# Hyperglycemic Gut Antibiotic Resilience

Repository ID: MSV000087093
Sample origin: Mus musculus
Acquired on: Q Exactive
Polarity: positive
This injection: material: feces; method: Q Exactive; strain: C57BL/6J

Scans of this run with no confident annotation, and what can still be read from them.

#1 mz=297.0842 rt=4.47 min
0-10%: 55.054 [C4H7+] 57.034 57.070 [C4H9+] 60.020 67.054 [C5H7+] 81.069 [C6H9+] 84.044 85.064 [C5H9O+] 93.070 [C7H9+] 95.085 [C7H11+] 109.101 121.100 122.060 123.965 126.054 [C6H8NO2+ (C8H4F3N lost)] 126.091 138.055 [C7H8NO2+ (C7H4F3N lost)] 164.070 [C9H10NO2+ (C5H2F3N lost)] 164.107 195.113 213.123 216.078 259.067 279.133
10-40%: 130.086 150.091 [C9H12NO+ (C5F3NO lost)] 237.124 255.133 264.049 [C13H7F3N2O+•] 279.230
40-100%: 84.081 [C5H10N+] 192.101 279.073 [C14H10F3N2O+ (H2O lost)] 297.084 [precursor]
What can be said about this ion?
Ion formula C14H12F3N2O2+; adduct and structure open. Likely class: Benzene and substituted derivatives. Estimated probability 0.99.

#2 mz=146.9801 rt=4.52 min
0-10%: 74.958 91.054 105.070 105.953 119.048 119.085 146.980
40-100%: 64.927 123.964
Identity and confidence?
Reads as inorganic or metal-containing ion. Estimated probability 0.80.

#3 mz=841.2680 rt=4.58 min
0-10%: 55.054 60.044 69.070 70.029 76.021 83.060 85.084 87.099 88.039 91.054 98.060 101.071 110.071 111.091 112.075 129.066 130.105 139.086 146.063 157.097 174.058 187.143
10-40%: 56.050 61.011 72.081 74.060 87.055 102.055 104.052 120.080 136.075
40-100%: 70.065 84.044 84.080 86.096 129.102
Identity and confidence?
Small ions: 120.080 C8H10N+, 102.055 C4H8NO2+, 101.071 C4H9N2O+, 87.055 C3H7N2O+, 86.096 C5H12N+, 84.080 C5H10N+, 84.044 C4H6NO+, 74.060 C3H8NO+, 72.081 C4H10N+, 70.065 C4H8N+, 69.070 C5H9+, 60.044 C2H6NO+, 56.050 C3H6N+. Often a marker: 120.080 (phenylalanine immonium), 86.096 (leucine or isoleucine immonium), 84.080 (lysine or pipecolate immonium); isomers are possible. Formula: undetermined. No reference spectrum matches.
